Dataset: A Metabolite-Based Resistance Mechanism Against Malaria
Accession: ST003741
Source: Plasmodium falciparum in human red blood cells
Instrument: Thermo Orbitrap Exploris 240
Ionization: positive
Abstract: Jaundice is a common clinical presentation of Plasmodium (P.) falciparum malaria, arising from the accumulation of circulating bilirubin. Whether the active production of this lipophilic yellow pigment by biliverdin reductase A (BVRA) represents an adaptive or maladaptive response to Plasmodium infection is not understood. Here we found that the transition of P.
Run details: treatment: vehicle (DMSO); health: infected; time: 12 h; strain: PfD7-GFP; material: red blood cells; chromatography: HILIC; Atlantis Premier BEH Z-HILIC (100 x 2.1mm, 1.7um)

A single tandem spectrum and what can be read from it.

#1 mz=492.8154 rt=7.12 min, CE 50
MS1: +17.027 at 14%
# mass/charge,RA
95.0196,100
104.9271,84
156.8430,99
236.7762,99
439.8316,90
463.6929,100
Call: Likely inorganic or metal-containing ion. Confidence 0.65.
